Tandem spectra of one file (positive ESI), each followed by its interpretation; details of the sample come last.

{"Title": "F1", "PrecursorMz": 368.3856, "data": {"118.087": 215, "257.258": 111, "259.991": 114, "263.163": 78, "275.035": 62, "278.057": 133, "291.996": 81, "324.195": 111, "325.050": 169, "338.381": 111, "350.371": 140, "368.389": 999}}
Best ion formula, uncertain: C24H50NO+. A better scan would help confirm this. Retention 9.6 min.

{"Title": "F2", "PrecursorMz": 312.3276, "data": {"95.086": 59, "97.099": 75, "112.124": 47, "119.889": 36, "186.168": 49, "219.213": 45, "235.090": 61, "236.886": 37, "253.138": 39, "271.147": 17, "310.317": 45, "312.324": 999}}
Best ion formula, uncertain: C20H42NO+. A better scan would help confirm this. Retention 8.3 min.

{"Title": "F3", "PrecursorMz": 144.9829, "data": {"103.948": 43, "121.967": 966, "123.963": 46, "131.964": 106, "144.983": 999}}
Reads as inorganic or metal-containing ion. Retention 9.9 min.

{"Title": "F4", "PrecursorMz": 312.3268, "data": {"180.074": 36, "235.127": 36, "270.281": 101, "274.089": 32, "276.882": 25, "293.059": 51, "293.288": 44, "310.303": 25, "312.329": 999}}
Best ion formula, uncertain: C20H42NO+. A better scan would help confirm this. Retention 8.9 min.

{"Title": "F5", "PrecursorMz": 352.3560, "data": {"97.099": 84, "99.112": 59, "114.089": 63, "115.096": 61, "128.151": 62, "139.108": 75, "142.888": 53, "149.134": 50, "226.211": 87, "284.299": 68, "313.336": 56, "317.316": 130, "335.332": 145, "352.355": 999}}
Best ion formula, uncertain: C23H46NO+. Retention 8.7 min.

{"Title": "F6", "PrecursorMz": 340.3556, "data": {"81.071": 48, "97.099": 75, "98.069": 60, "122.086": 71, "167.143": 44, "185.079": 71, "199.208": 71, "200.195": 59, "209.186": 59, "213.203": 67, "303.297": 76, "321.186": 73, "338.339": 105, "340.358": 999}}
Ion formula C22H46NO+; adduct and structure open. A better scan would help confirm this. Retention 9.0 min.

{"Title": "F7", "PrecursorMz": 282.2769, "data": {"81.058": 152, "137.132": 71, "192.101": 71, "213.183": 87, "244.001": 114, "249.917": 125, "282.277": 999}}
Best ion formula, uncertain: C18H36NO+. A better scan would help confirm this. Retention 8.2 min.

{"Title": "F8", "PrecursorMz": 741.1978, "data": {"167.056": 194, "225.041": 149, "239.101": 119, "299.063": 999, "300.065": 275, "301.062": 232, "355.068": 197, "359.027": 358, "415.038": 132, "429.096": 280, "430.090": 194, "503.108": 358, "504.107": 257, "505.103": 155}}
Reads as siloxane background ion. Retention 9.1 min.

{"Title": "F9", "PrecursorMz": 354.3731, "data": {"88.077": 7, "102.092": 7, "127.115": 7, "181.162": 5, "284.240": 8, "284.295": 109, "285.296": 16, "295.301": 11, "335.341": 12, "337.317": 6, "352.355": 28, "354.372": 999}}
Ion C23H48NO+, likely [M+H]+ of C23H47NO; structure open. Retention 8.7 min.
Fragment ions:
m/z 354.372 precursor
m/z 295.301 C20H39O+ (loss of C3H9N)
m/z 284.295 C18H38NO+ (loss of C5H10)
m/z 102.092 C5H12NO+
m/z 88.077 C4H10NO+
Candidates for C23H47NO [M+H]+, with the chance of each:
amylamine-C18:0, CCCCCCCCCCCCCCCCCC(=O)NCCCCC (19%)
N-(3-methylbutyl)octadecanamide, CCCCCCCCCCCCCCCCCC(=O)NCCC(C)C (6%)
N-pentan-3-yloctadecanamide, CCCCCCCCCCCCCCCCCC(=O)NC(CC)CC (4%)
other (71%)

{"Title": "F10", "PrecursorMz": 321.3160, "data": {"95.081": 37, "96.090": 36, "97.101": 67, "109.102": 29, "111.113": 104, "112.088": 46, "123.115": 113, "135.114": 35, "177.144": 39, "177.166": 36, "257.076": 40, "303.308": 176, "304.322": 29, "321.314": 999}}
Ion C22H41O+, likely [M+H]+ of C22H40O; structure open. Retention 8.4 min.

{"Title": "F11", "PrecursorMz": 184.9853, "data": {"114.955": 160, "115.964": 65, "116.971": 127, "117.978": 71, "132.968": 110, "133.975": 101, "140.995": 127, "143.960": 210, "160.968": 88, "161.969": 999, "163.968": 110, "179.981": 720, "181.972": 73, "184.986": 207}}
Reads as inorganic or metal-containing ion. Retention 10.0 min.

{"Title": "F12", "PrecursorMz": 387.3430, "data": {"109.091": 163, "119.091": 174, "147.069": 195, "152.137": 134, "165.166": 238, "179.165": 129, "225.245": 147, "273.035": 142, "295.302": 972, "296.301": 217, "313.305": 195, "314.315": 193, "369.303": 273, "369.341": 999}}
Best ion formula, uncertain: C23H47O4+. Some main peaks are unassigned, so the spectrum may be mixed. Retention 8.4 min.

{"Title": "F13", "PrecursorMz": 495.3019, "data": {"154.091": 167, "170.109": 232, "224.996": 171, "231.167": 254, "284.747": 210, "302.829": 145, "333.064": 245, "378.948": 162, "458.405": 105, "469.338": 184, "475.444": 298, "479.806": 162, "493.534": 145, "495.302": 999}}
Best ion formula, uncertain: C29H45NaO3P+. Another ion of the same compound would help confirm this. Retention 8.5 min.

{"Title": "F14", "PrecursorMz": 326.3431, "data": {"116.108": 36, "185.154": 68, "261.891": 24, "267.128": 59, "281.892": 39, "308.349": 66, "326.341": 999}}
Best ion formula, uncertain: C21H44NO+. A better scan would help confirm this. Retention 9.0 min.

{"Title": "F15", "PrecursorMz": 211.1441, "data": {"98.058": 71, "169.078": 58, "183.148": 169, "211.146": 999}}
Ion C11H19N2O2+, likely [M+H]+ of C11H18N2O2; structure open. Retention 8.6 min.
Fragment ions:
m/z 183.148 C10H19N2O+ (loss of CO)
Candidates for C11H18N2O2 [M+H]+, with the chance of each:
Cyclo(proline-leucine), CC(C)CC1NC(=O)C2CCCN2C1=O (37%)
CC(C)CC1C(=O)NC2CCCC(=O)N21 (4%)
other (59%)

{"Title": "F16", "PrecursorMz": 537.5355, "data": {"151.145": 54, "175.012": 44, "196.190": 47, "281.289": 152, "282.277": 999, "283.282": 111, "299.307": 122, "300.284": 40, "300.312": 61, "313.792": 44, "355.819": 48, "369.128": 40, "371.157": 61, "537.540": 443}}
Tentatively N-[2-(hexadecanoylamino)ethyl]hexadecanamide, CCCCCCCCCCCCCCCC(=O)NCCNC(=O)CCCCCCCCCCCCCCC or a related isomer (C34H68N2O2, [M+H]+). A better scan would help confirm this. Retention 9.4 min.
Fragment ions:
m/z 537.540 precursor
m/z 299.307 C18H39N2O+
m/z 282.277 C18H36NO+
Candidates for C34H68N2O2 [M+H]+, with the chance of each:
N-[2-(hexadecanoylamino)ethyl]hexadecanamide, CCCCCCCCCCCCCCCC(=O)NCCNC(=O)CCCCCCCCCCCCCCC (70%)
other (30%)

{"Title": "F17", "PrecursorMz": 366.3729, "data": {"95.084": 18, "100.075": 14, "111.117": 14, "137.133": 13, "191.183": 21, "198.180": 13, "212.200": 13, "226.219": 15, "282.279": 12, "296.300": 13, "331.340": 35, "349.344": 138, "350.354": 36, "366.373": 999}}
Tentatively the lipid FA 24:1 amide (C24H47NO, [M+H]+). Retention 9.0 min.
Fragment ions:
m/z 366.373 precursor
m/z 349.344 C24H45O+ (loss of NH3)
m/z 282.279 C18H36NO+ (loss of C6H12)
m/z 226.219 C14H28NO+
m/z 212.200 C13H26NO+
m/z 137.133 C10H17+
m/z 111.117 C8H15+
m/z 100.075 C5H10NO+
m/z 95.084 C7H11+

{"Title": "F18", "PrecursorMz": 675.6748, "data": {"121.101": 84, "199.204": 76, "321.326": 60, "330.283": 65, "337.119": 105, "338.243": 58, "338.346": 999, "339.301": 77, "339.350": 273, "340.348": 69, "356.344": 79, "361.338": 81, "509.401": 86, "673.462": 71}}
Ion formula C44H87N2O2+; adduct and structure open. A better scan would help confirm this. Some main peaks are unassigned, so the spectrum may be mixed. Retention 8.5 min.

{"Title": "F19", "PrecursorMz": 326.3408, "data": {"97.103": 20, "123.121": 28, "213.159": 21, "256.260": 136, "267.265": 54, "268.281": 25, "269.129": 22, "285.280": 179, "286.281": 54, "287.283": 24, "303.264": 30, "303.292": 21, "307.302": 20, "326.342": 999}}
Best ion formula, uncertain: C21H44NO+. A better scan would help confirm this. Retention 8.2 min.

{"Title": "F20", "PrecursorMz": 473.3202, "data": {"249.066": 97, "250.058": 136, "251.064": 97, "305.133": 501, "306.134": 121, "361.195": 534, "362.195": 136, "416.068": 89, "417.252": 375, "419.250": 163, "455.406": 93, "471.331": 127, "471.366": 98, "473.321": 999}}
Ion formula C29H46O3P+; adduct and structure open. A better scan would help confirm this. Retention 8.5 min.

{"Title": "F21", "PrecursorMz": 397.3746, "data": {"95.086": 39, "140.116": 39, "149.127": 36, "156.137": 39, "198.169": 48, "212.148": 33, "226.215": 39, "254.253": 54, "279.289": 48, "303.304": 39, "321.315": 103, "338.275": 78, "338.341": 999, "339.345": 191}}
Best ion formula, uncertain: C24H49N2O2+. A better scan would help confirm this. Retention 8.4 min.
Fragment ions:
m/z 338.341 C22H44NO+ (loss of C2H5NO)
m/z 321.315 C22H41O+ (loss of C2H8N2O)
Candidates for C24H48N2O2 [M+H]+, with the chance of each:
N-(20-acetamidoicosyl)acetamide, CC(=O)NCCCCCCCCCCCCCCCCCCCCNC(C)=O (8%)
CCCCCCCCCCCCCCCCCC(=O)NCCCCNC(C)=O (in silico) (6%)
other (86%)

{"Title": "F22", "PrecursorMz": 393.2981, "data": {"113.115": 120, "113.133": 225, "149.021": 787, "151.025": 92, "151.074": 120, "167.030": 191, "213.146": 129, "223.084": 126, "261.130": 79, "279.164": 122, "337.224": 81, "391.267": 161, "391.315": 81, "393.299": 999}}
Best ion formula, uncertain: C24H41O4+. Retention 8.4 min.
Fragment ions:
m/z 393.299 precursor
m/z 213.146 C12H21O3+
m/z 151.074 C9H11O2+
m/z 149.021 C8H5O3+
m/z 113.133 C8H17+

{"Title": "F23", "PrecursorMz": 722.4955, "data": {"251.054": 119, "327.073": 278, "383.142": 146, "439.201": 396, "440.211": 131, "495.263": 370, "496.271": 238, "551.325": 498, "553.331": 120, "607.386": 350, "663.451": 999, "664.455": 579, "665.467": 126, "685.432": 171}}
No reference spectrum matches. Candidate ion formulas, none certain: C37H73NO10P+ 0.13. Retention 9.2 min.

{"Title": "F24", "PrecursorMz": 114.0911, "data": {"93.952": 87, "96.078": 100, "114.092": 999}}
Ion formula C6H12NO+; adduct and structure open. Another ion of the same compound would help confirm this. Retention 9.7 min.

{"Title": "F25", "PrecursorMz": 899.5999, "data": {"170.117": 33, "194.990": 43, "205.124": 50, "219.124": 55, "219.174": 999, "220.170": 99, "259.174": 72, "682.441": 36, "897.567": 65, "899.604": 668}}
Best ion formula, uncertain: C56H83O9+. Another ion of the same compound would help confirm this. Retention 8.8 min.
Fragment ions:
m/z 899.604 precursor
m/z 219.174 C15H23O+
m/z 219.124 C10H19O5+
m/z 205.124 C13H17O2+

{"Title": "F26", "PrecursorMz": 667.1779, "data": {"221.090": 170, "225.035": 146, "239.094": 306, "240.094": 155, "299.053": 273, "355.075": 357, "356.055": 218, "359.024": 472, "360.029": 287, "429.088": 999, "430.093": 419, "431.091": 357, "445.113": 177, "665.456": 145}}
Reads as siloxane background ion. A better scan would help confirm this. Retention 8.7 min.

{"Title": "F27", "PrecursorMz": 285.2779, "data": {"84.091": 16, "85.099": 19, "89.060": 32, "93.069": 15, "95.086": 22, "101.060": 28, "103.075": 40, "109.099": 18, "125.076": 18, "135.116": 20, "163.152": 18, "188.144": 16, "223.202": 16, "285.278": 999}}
Ion formula C18H37O2+; adduct and structure open. Retention 8.2 min.

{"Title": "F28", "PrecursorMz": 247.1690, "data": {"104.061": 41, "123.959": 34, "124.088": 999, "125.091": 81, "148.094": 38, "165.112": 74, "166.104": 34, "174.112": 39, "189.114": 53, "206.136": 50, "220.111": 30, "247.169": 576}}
Best ion formula, uncertain: C12H19N6+. Retention 9.9 min.
Fragment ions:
m/z 189.114 C10H13N4+ (loss of C2H6N2)
m/z 165.112 C8H13N4+ (loss of C4H6N2)
m/z 124.088 C6H10N3+

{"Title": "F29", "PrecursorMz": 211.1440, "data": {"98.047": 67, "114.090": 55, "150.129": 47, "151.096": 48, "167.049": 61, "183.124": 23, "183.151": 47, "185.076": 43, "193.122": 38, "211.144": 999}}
Ion C11H19N2O2+, likely [M+H]+ of C11H18N2O2; structure open. A better scan would help confirm this. Retention 9.6 min.
Fragment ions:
m/z 211.144 precursor
m/z 183.151 C10H19N2O+ (loss of CO)
m/z 150.129 C10H16N+ (loss of CH3NO2)
m/z 114.090 C6H12NO+ (loss of C5H7NO)
Candidates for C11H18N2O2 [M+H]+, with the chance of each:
Cyclo(proline-leucine), CC(C)CC1NC(=O)C2CCCN2C1=O (34%)
CCCCC1NC(=O)C2CCCN2C1=O (4%)
other (62%)

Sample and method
Acquired on: maXis
Sample: run type: blank
Project: Staphylococcus healthy skin isolates
MassIVE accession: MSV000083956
